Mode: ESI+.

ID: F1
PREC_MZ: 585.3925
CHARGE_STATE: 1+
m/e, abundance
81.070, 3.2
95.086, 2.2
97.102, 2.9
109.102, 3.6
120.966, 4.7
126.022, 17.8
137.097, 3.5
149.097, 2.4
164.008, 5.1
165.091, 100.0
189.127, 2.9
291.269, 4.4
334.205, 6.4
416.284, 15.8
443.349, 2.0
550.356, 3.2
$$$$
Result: Likely formula C31H53NO6S ([M+NH4]+, ion C31H57N2O6S+). Retention 10.1 min.
Structure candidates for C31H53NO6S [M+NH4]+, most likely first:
17% Cc1c(C)c2c(c(C)c1O)CCC(C)(CCCC(C)CCCC(C)CCCC(C)C(=O)NCCS(=O)(=O)O)O2 (in silico)
83% other
Peak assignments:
126.022 C2H8NO3S+
165.091 C10H13O2+
291.269 C20H35O+
334.205 C16H32NO4S+
416.284 C22H42NO4S+

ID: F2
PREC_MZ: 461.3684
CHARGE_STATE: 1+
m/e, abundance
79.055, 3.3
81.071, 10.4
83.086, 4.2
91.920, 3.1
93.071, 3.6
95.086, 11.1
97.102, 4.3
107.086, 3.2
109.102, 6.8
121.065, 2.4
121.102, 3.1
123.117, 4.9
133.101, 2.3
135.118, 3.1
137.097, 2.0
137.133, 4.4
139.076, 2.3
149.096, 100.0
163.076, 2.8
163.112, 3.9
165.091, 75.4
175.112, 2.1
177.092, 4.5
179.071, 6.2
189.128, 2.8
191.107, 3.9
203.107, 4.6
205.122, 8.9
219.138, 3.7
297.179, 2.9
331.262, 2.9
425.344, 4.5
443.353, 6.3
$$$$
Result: By mass alone: 149.096 C10H13O+, 109.102 C8H13+, 95.086 C7H11+, 81.071 C6H9+. No formula scored well. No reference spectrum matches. Retention 10.1 min.

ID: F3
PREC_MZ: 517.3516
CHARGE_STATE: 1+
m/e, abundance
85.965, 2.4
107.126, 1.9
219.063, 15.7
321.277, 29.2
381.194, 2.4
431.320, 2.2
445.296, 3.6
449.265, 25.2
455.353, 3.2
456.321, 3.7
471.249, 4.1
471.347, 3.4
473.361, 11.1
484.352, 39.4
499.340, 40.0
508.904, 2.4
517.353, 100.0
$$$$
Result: Likely formula C29H50O6 ([M+Na]+, ion C29H50NaO6+). Retention 10.2 min.
Peak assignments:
219.063 C10H12NaO4+
321.277 C19H38NaO2+
455.353 C28H48NaO3+
471.347 C28H48NaO4+
473.361 C28H50NaO4+
499.340 C29H48NaO5+
517.353 C29H50NaO6+ precursor

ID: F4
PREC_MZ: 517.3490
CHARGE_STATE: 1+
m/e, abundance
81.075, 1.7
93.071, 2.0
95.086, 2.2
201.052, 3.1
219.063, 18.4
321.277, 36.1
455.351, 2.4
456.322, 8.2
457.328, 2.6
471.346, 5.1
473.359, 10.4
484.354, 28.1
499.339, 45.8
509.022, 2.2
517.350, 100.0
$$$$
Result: Likely formula C29H50O6 ([M+Na]+, ion C29H50NaO6+). Retention 10.2 min.
Peak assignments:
93.071 C7H9+
95.086 C7H11+
201.052 C10H10NaO3+
219.063 C10H12NaO4+
321.277 C19H38NaO2+
455.351 C28H48NaO3+
471.346 C28H48NaO4+
473.359 C28H50NaO4+
499.339 C29H48NaO5+
517.350 C29H50NaO6+ precursor

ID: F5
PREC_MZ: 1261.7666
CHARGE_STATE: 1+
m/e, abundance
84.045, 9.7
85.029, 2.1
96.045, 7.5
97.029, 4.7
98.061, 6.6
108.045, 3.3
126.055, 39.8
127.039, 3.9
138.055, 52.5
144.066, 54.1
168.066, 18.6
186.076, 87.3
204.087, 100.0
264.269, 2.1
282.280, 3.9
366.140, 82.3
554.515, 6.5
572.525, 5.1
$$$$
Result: Tentative composition C60H113N2O25+. This ion alone may not settle the call. Retention 10.2 min.
Peak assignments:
84.045 C4H6NO+
96.045 C5H6NO+
97.029 C5H5O2+
98.061 C5H8NO+
126.055 C6H8NO2+
138.055 C7H8NO2+
144.066 C6H10NO3+
168.066 C8H10NO3+
186.076 C8H12NO4+
204.087 C8H14NO5+
366.140 C14H24NO10+

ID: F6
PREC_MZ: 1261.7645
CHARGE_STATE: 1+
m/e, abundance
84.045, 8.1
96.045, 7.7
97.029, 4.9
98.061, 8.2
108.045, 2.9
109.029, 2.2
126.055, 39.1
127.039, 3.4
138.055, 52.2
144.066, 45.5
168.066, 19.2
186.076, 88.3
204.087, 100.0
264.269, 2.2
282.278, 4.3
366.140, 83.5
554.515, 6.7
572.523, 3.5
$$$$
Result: Tentative composition C60H113N2O25+. This ion alone may not settle the call. Retention 10.2 min.
Peak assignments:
84.045 C4H6NO+
96.045 C5H6NO+
97.029 C5H5O2+
98.061 C5H8NO+
126.055 C6H8NO2+
138.055 C7H8NO2+
144.066 C6H10NO3+
168.066 C8H10NO3+
186.076 C8H12NO4+
204.087 C8H14NO5+
366.140 C14H24NO10+

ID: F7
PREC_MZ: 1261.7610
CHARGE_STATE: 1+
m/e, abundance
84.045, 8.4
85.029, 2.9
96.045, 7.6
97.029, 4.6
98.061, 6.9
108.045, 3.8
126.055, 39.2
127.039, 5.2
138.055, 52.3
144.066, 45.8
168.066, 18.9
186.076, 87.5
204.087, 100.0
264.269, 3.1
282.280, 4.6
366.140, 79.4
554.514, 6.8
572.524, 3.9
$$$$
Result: Tentative composition C60H113N2O25+. This ion alone may not settle the call. Retention 10.3 min.
Peak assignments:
84.045 C4H6NO+
96.045 C5H6NO+
97.029 C5H5O2+
98.061 C5H8NO+
126.055 C6H8NO2+
127.039 C6H7O3+
138.055 C7H8NO2+
144.066 C6H10NO3+
168.066 C8H10NO3+
186.076 C8H12NO4+
204.087 C8H14NO5+
282.280 C18H36NO+
366.140 C14H24NO10+

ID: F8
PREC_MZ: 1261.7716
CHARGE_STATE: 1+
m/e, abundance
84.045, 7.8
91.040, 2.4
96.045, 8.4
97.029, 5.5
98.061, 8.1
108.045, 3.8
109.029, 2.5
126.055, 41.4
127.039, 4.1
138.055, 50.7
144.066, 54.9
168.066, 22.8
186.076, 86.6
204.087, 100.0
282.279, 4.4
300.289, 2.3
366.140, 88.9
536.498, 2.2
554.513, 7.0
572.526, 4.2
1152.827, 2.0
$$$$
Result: By mass alone: 144.066 C6H10NO3+, 138.055 C7H8NO2+, 126.055 C6H8NO2+, 98.061 C5H8NO+, 97.029 C5H5O2+, 96.045 C5H6NO+, 84.045 C4H6NO+. No formula scored well. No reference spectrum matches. Retention 10.3 min.

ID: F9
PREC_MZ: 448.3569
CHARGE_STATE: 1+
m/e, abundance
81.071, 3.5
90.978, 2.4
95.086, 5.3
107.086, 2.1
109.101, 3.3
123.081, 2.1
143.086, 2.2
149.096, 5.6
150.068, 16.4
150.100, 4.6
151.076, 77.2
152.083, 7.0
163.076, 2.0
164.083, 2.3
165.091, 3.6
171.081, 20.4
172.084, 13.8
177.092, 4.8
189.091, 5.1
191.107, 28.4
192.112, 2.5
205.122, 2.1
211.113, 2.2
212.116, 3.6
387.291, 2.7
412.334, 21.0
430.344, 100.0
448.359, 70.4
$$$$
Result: By mass alone: 149.096 C10H13O+, 95.086 C7H11+. No formula scored well. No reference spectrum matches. Retention 10.3 min.

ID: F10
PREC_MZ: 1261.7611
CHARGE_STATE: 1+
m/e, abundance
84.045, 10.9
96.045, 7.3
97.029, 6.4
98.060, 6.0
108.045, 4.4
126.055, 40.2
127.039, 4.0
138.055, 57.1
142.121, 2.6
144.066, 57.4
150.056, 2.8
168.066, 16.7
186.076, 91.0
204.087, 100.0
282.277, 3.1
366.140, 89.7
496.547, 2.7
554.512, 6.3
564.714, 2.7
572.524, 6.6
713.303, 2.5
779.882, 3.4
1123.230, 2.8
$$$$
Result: Tentative composition C60H113N2O25+. This ion alone may not settle the call. Retention 10.3 min.
Peak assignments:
84.045 C4H6NO+
96.045 C5H6NO+
97.029 C5H5O2+
98.060 C5H8NO+
108.045 C6H6NO+
126.055 C6H8NO2+
127.039 C6H7O3+
138.055 C7H8NO2+
144.066 C6H10NO3+
168.066 C8H10NO3+
186.076 C8H12NO4+
204.087 C8H14NO5+
366.140 C14H24NO10+

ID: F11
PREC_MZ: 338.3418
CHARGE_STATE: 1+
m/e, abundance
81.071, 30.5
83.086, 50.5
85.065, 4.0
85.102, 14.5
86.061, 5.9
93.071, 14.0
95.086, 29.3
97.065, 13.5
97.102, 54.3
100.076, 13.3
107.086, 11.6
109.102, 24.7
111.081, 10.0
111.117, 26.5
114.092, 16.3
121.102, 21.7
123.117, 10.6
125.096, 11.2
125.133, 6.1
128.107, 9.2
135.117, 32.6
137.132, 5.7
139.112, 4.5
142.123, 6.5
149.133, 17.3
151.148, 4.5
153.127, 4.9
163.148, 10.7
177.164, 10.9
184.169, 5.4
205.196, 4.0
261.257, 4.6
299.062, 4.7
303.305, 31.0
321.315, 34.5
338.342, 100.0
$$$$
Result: Likely formula C22H43NO ([M+H]+, ion C22H44NO+). Likely class: Fatty Acyls. Retention 10.4 min.
Peak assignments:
81.071 C6H9+
83.086 C6H11+
85.065 C5H9O+
85.102 C6H13+
86.061 C4H8NO+
93.071 C7H9+
95.086 C7H11+
97.065 C6H9O+
97.102 C7H13+
100.076 C5H10NO+
107.086 C8H11+
109.102 C8H13+
111.081 C7H11O+
111.117 C8H15+
114.092 C6H12NO+
121.102 C9H13+
123.117 C9H15+
125.096 C8H13O+
125.133 C9H17+
128.107 C7H14NO+
135.117 C10H15+
137.132 C10H17+
139.112 C9H15O+
142.123 C8H16NO+
149.133 C11H17+
151.148 C11H19+
153.127 C10H17O+
163.148 C12H19+
177.164 C13H21+
184.169 C11H22NO+
261.257 C19H33+
303.305 C22H39+
321.315 C22H41O+
338.342 C22H44NO+ precursor

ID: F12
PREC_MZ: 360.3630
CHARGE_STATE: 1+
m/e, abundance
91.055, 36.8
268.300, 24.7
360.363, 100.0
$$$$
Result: Tentatively Cetalkonium, CCCCCCCCCCCCCCCC[N+](C)(C)Cc1ccccc1 or a related isomer (C25H46N, [M]+). Likely class: Benzene and substituted derivatives. Retention 10.4 min.
Structure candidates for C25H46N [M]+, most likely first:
66% Cetalkonium, CCCCCCCCCCCCCCCC[N+](C)(C)Cc1ccccc1
4% benzyl(trihexyl)azanium, CCCCCC[N+](CCCCCC)(CCCCCC)Cc1ccccc1
30% other
Peak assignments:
91.055 C7H7+
268.300 C18H38N+
360.363 C25H46N+ precursor

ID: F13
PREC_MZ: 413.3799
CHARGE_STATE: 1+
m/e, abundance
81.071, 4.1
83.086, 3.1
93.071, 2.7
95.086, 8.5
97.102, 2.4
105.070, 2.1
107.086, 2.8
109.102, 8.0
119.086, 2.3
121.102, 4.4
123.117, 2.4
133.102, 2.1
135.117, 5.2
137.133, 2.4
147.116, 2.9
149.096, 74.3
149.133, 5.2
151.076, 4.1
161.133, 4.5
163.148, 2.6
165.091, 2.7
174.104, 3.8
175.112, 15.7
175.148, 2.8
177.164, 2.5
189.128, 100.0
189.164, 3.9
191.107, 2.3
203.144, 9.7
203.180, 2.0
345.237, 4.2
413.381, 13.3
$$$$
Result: Likely alpha-Tocopherol, Cc1c(C)c2c(c(C)c1O)CCC(C)(CCCC(C)CCCC(C)CCCC(C)C)O2 or a close isomer (C29H50O2, [M+H-H2O]+). Retention 10.5 min.
Structure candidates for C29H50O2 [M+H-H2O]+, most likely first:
89% alpha-Tocopherol, Cc1c(C)c2c(c(C)c1O)CCC(C)(CCCC(C)CCCC(C)CCCC(C)C)O2
11% other
Peak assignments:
81.071 C6H9+
95.086 C7H11+
109.102 C8H13+
121.102 C9H13+
135.117 C10H15+
149.096 C10H13O+
149.133 C11H17+
161.133 C12H17+
175.112 C12H15O+
189.128 C13H17O+
203.144 C14H19O+
413.381 C29H49O+ precursor

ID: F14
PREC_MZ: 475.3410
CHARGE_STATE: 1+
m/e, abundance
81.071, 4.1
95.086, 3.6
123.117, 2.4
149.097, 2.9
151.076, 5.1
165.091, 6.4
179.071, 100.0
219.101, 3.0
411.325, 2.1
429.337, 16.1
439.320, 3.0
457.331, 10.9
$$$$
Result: Tentative composition C29H47O5+. A better scan would help confirm this. Retention 10.5 min.
Peak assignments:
81.071 C6H9+
151.076 C9H11O2+
165.091 C10H13O2+
179.071 C10H11O3+
429.337 C28H45O3+
457.331 C29H45O4+

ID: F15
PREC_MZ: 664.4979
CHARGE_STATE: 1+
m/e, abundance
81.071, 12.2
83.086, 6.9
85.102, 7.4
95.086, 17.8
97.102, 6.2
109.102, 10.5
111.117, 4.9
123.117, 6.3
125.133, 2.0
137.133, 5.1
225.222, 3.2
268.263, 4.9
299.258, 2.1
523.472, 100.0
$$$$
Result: By mass alone: 137.133 C10H17+, 123.117 C9H15+, 109.102 C8H13+, 97.102 C7H13+, 95.086 C7H11+, 85.102 C6H13+, 83.086 C6H11+, 81.071 C6H9+. Candidate ion formulas, none certain: C35H70NO10+, score 0.27. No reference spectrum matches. Retention 10.5 min.

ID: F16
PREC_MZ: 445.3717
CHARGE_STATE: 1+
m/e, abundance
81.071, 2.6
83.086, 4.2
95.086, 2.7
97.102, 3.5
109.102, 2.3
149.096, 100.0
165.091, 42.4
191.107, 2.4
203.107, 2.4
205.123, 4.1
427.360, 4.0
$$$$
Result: Candidate ion formulas, none certain: C26H53O3S+, score 0.62. If right, neutral C26H52O3S, [M+H]+. Under C26H53O3S+: assigned ions: 149.096 C10H13O+, 83.086 C6H11+. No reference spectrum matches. Retention 10.5 min.

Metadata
Organism or sample type: Mus musculus
MS platform: Q Exactive
Extract: methanol-water (4:1)
Health: healthy
Material: feces
Method: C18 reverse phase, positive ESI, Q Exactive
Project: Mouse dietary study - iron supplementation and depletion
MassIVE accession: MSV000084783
